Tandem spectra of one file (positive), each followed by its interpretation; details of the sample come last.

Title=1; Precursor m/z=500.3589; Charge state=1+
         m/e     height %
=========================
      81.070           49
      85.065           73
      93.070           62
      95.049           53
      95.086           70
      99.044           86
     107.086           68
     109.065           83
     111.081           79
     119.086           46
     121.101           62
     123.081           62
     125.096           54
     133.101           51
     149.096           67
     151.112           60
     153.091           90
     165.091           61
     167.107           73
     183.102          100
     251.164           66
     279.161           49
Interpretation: Fragments: 183.102 C10H15O3+, 99.044 C5H7O2+. Ion C27H50NO7+, likely [M+NH4]+ of C27H46O7; structure open. (p = 0.89). Retention 613 s.

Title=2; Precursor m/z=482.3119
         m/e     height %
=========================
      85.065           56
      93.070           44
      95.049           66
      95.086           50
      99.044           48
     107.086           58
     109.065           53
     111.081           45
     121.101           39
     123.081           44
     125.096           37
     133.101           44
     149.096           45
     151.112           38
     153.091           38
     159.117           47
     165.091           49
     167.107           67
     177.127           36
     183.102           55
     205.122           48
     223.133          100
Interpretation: Ion C26H44NO7+, likely [M+NH4]+ of C26H40O7; structure open. This scan alone may not settle the call. (p = 0.85). Retention 605 s.

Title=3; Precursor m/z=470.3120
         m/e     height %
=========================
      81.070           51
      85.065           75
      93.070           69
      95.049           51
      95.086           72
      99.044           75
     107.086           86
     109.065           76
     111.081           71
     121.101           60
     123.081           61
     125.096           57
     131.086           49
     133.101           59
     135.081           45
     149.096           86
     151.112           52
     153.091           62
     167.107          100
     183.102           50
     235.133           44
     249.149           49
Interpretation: Peaks explained: 167.107 C10H15O2+, 109.065 C7H9O+, 107.086 C8H11+. Ion C25H44NO7+, likely [M+NH4]+ of C25H40O7; structure open. (p = 0.90). Retention 613 s.

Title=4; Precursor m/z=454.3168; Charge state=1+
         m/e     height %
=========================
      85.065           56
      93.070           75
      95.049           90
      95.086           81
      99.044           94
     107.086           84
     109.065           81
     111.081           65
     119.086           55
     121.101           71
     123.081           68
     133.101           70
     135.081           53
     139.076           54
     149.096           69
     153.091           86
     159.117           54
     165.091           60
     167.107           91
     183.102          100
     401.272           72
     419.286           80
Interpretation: Ion C25H44NO6+, likely [M+NH4]+ of C25H40O6; structure open. (p = 0.86). Retention 596 s.

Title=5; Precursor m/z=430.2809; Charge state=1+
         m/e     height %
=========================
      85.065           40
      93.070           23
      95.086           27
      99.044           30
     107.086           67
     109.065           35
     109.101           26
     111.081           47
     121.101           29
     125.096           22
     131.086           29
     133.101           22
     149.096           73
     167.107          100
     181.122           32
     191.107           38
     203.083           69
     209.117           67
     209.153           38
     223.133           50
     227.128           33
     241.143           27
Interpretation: Ion formula probably C22H40NO7+. (p = 0.56). Retention 613 s.

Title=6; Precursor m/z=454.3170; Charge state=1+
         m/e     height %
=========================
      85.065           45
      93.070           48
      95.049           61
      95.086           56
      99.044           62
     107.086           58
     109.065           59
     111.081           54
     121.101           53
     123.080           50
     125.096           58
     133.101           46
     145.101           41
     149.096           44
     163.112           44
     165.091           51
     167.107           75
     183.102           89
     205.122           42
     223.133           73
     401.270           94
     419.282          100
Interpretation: Main product ions: 401.270 C25H37O4+, 183.102 C10H15O3+, 167.107 C10H15O2+. Ion C25H44NO6+, likely [M+NH4]+ of C25H40O6; structure open. (p = 0.87). Retention 607 s.

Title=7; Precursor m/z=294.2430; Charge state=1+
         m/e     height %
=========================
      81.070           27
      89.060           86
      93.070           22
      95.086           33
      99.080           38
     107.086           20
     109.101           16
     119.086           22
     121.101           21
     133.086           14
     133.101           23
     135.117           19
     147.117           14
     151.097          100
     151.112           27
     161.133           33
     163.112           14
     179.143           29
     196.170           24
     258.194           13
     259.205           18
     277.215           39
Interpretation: Ion formula C18H32NO2+; adduct and structure open. (p = 0.91). Retention 604 s.

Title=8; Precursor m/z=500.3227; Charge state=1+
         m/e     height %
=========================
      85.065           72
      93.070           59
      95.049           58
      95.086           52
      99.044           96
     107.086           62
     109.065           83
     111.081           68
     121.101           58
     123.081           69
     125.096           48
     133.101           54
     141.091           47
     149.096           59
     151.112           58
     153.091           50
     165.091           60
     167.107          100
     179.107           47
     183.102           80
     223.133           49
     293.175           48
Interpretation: Ion C26H46NO8+, likely [M+NH4]+ of C26H42O8; structure open. (p = 0.87). Retention 596 s.

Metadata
Source given for the study: environmental samples
MS platform: Q Exactive
Study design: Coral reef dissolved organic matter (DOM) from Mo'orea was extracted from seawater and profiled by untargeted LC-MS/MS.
Method: Q Exactive LC-MS/MS, PPL extract
Material: seawater DOM (PPL extract)
Setting: coral reef, Mo'orea
Study: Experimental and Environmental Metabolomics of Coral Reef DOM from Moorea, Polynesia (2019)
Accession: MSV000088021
